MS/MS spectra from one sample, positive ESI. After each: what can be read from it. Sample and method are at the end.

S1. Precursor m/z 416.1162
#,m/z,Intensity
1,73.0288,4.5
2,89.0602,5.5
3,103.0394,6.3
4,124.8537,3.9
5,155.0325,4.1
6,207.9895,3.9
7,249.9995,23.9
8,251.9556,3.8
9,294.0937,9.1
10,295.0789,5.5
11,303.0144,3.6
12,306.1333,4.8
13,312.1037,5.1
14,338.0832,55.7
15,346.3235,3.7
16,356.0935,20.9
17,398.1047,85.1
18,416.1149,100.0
C15H23NNaO11+; most likely C15H23NO11 as [M+Na]+. No structure assigned. RT = 2307 s

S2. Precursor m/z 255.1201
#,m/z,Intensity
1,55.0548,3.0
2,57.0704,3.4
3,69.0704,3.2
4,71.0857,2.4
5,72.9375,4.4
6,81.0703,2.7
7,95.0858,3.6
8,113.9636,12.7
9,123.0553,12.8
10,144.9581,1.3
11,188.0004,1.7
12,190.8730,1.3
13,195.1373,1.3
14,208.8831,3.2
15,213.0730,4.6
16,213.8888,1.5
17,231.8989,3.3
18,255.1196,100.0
Neutral losses: C3H6 to 213.0730. Ion formula probably C11H20NaO5+. This spectrum alone may not be enough to confirm it. RT = 2308 s

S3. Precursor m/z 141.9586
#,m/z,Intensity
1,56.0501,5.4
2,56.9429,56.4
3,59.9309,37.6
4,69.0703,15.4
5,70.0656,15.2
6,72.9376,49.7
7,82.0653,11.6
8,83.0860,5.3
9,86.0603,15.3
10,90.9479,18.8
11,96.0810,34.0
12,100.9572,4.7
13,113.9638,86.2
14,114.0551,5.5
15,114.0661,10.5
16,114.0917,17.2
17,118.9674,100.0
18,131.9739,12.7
Reads as inorganic or metal-containing ion. (p = 0.80). RT = 2313 s

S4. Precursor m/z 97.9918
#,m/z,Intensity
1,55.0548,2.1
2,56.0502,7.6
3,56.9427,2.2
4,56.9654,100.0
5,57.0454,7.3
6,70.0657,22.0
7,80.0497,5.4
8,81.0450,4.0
Formula: undetermined. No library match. RT = 2318 s

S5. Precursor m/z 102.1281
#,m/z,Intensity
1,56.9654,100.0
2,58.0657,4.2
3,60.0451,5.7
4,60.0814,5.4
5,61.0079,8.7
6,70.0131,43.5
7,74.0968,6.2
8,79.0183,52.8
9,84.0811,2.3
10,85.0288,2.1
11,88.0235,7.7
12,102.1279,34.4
By mass alone: 74.0968 C4H12N+. Formula: undetermined. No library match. RT = 2321 s

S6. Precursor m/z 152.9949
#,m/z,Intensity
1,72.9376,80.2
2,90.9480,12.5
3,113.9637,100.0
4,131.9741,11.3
Reads as inorganic or metal-containing ion. (p = 0.80). RT = 2328 s

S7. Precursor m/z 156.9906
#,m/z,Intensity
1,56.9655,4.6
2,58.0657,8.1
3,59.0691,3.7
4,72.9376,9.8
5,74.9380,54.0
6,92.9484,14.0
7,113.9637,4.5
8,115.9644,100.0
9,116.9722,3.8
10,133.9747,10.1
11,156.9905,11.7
Reads as inorganic or metal-containing ion. (p = 0.80). RT = 2328 s

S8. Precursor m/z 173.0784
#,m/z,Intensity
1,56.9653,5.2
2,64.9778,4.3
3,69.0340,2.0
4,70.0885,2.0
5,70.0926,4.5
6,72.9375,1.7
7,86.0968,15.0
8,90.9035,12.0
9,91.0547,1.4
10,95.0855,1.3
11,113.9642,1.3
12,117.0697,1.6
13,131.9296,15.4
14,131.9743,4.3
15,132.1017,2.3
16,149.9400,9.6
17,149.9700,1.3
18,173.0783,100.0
Formula: undetermined. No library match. RT = 2329 s

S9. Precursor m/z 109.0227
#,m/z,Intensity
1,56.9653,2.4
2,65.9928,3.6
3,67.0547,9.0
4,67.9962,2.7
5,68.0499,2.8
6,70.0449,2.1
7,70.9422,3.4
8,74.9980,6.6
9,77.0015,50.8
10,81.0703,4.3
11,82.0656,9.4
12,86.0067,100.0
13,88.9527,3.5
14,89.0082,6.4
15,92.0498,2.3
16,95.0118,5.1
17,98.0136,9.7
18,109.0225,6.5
Formula: undetermined. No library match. RT = 2331 s

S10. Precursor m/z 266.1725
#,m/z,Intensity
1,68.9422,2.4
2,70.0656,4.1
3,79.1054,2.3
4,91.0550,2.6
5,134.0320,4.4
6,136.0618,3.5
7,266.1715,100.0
Composition C13H25NNaO3+; not identified further. Another ion of the same compound would help confirm this. RT = 2333 s

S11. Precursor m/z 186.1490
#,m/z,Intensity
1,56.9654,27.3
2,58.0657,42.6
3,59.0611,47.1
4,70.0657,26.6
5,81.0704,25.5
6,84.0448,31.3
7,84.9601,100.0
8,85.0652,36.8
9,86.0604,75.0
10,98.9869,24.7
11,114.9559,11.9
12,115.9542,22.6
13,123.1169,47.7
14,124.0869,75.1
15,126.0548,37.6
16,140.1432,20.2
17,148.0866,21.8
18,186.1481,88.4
Neutral losses: CH2O2 to 140.1432. Ion formula probably C10H20NO2+. RT = 2333 s

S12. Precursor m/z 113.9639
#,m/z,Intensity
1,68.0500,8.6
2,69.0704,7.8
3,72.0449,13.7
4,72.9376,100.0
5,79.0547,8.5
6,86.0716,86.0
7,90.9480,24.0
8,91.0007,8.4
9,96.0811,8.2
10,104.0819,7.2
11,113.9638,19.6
Likely iron adduct ion: FeC2H4NO+. (p = 0.97). RT = 2342 s

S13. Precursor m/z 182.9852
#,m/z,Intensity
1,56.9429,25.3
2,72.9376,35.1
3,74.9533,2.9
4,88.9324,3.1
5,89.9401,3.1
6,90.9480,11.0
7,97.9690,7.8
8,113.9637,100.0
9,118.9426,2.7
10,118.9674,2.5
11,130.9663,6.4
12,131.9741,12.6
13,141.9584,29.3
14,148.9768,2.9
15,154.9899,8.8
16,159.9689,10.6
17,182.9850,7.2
Reads as inorganic or metal-containing ion. (p = 0.80). RT = 2349 s

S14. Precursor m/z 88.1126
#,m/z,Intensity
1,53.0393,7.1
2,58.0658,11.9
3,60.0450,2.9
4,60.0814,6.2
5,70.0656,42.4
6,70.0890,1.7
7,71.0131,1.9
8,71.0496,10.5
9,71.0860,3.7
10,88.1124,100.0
Neutral losses: C2H4 to 60.0814. C5H14N+; most likely C5H13N as [M+H]+. No structure assigned. RT = 2350 s

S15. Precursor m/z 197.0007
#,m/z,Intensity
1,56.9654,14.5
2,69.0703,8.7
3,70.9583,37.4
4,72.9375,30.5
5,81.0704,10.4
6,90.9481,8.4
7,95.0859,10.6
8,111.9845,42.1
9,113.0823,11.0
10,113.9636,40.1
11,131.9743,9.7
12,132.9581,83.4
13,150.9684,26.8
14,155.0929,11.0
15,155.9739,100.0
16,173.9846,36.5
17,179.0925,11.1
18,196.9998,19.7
Reads as inorganic or metal-containing ion. (p = 0.80). RT = 2351 s

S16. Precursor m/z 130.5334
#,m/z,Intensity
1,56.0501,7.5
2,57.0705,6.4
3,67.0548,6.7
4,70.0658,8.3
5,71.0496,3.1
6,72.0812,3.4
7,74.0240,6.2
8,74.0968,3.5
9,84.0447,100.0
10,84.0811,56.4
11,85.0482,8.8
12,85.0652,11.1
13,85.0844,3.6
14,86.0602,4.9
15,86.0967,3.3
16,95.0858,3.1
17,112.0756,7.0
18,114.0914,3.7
Formula: undetermined. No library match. RT = 2354 s

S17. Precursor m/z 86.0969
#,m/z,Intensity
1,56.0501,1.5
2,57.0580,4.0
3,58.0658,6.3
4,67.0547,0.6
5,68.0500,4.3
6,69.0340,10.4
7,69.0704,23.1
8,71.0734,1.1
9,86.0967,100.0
Neutral losses: NH3 to 69.0704, C2H4 to 58.0658. By mass alone: 69.0704 C5H9+. Formula: undetermined. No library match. RT = 2355 s

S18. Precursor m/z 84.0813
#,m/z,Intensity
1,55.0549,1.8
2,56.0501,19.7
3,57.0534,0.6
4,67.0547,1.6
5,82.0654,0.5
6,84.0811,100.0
Neutral losses: C2H4 to 56.0501. By mass alone: 67.0547 C5H7+. Formula: undetermined. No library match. RT = 2356 s

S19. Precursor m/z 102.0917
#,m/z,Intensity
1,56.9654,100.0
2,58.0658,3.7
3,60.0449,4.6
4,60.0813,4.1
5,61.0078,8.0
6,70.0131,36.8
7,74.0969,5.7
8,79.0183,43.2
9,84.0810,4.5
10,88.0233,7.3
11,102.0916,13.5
Composition C5H12NO+; not identified further. Another ion of the same compound would help confirm this. Some main peaks are unassigned, so the spectrum may be mixed. RT = 2357 s

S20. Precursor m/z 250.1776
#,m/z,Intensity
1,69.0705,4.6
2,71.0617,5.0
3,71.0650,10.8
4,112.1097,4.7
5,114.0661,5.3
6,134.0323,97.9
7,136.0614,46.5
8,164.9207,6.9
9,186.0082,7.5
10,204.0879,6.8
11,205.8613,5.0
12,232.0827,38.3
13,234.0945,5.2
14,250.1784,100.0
By mass alone: 136.0614 C5H6N5+. Often a marker: 136.0614 (protonated adenine); isomers are possible. Formula: undetermined. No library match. RT = 2358 s

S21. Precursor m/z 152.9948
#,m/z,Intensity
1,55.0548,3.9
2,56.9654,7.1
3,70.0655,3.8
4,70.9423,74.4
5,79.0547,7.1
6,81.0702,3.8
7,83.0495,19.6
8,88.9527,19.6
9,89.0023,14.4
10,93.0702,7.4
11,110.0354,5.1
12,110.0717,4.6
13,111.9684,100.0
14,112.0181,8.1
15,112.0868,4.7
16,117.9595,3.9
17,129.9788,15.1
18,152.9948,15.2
Formula: undetermined. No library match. RT = 2358 s

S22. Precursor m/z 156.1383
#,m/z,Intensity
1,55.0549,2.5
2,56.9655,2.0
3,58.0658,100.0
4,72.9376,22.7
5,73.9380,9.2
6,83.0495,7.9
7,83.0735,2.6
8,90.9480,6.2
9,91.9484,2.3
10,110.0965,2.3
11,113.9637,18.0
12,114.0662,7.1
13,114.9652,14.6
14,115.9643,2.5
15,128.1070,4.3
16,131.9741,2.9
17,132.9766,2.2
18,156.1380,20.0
[M+H]+ of C9H17NO, probably Triacetonamine, CC1(C)CC(=O)CC(C)(C)N1. Likely class: Piperidines. (p = 0.88). RT = 2361 s.
Possible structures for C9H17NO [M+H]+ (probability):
- Triacetonamine, CC1(C)CC(=O)CC(C)(C)N1 88%
- not listed 12%

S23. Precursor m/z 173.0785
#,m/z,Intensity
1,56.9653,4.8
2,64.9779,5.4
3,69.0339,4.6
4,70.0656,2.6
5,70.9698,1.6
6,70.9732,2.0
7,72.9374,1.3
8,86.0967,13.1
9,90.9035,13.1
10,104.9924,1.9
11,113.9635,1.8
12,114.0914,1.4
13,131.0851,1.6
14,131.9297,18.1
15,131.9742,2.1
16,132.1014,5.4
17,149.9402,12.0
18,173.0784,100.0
By mass alone: 70.0656 C4H8N+. Formula: undetermined. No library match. RT = 2362 s

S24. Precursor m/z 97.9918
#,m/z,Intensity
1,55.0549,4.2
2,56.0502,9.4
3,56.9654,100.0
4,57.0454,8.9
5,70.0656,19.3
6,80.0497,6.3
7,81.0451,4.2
Formula: undetermined. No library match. RT = 2362 s

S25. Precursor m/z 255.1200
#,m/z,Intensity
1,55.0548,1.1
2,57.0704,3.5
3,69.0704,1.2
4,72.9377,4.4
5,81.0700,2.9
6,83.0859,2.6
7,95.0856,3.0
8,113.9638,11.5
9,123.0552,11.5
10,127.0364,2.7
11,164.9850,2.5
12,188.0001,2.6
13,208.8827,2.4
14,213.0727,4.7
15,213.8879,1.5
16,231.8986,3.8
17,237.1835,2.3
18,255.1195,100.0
Neutral losses: C3H6 to 213.0727. By mass alone: 123.0552 C6H7N2O+, 95.0856 C7H11+, 83.0859 C6H11+, 81.0700 C6H9+, 57.0704 C4H9+. Formula: undetermined. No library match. RT = 2363 s

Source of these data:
Mass spectrometer: Q Exactive Plus
Study design: Large intestine tissue from mice infected with Trypanosoma cruzi (acute stage) or uninfected was profiled by untargeted metabolomics. Infected mice were treated for 10 days with carnitine, benznidazole or vehicle to see how treatment changes the gut metabolome.
This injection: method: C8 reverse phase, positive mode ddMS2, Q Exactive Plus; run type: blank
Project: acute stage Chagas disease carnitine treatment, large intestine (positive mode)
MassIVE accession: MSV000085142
